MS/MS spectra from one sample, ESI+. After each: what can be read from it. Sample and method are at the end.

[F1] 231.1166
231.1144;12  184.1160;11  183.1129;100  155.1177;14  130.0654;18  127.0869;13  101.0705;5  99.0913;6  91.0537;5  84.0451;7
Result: Likely 3-(2-methylsulfanylethyl)-6-propan-2-ylpiperazine-2,5-dione, CSCCC1NC(=O)C(C(C)C)NC1=O or a close isomer (C10H18N2O2S, [M+H]+). Retention 243 s.
Structure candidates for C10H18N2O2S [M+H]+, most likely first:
71% 3-(2-methylsulfanylethyl)-6-propan-2-ylpiperazine-2,5-dione, CSCCC1NC(=O)C(C(C)C)NC1=O
29% none of these
Peak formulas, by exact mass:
84.0451 C4H6NO+
91.0537 C7H7+
99.0913 C5H11N2+
101.0705 C4H9N2O+
127.0869 C6H11N2O+
130.0654 C9H8N+
155.1177 C8H15N2O+ (loss of C2H4OS)
183.1129 C9H15N2O2+ (loss of CH4S)
231.1144 C10H19N2O2S+ (precursor)

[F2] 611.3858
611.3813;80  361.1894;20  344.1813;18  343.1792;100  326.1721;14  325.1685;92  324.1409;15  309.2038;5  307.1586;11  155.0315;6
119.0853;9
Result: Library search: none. Tentative formulas, best first: C31H55N4O6S+ (95% of fragment height). By mass alone: 119.0853 C9H11+. Retention 607 s.

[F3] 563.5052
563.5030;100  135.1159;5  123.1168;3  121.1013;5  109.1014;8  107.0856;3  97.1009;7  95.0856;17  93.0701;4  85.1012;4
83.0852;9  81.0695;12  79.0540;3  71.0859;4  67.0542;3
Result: Best ion formula, uncertain: C36H67O4+. Retention 1038 s.
Peak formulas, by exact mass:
67.0542 C5H7+
71.0859 C5H11+
79.0540 C6H7+
81.0695 C6H9+
83.0852 C6H11+
85.1012 C6H13+
93.0701 C7H9+
95.0856 C7H11+
97.1009 C7H13+
107.0856 C8H11+
109.1014 C8H13+
121.1013 C9H13+
123.1168 C9H15+
135.1159 C10H15+
563.5030 C36H67O4+ (precursor)

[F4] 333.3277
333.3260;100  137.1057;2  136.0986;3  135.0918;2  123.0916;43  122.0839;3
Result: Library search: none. Tentative formulas, best first: C22H41N2+ (75% of fragment height). If C22H41N2+: peaks explained: 135.0918 C8H11N2+, 123.0916 C7H11N2+. Retention 1188 s.

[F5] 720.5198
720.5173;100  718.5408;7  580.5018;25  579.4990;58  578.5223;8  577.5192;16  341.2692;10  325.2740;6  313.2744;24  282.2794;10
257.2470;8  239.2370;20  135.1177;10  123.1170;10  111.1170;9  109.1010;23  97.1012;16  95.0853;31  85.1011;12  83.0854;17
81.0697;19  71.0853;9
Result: Best ion formula, uncertain: C38H75NO9P+. Retention 1285 s.
Peak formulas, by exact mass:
71.0853 C5H11+
81.0697 C6H9+
83.0854 C6H11+
85.1011 C6H13+
95.0853 C7H11+
97.1012 C7H13+
109.1010 C8H13+
111.1170 C8H15+
123.1170 C9H15+
239.2370 C16H31O+
257.2470 C16H33O2+
282.2794 C18H36NO+
313.2744 C19H37O3+
325.2740 C20H37O3+
341.2692 C20H37O4+
577.5192 C37H69O4+
579.4990 C36H67O5+
720.5173 C38H75NO9P+ (precursor)

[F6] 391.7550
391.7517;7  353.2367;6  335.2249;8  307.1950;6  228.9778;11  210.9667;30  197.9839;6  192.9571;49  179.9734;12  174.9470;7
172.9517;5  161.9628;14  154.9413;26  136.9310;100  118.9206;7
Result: Reads as inorganic or metal-containing ion. Retention 1380 s.

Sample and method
Source: Burkholderia
Mass spectrometer: impact
Genotype: hmgA variant
Medium: LB
Extract: ethyl acetate
Strain: Burkholderia cenocepacia J2315
Project: Burkholderia trimethoprim LB
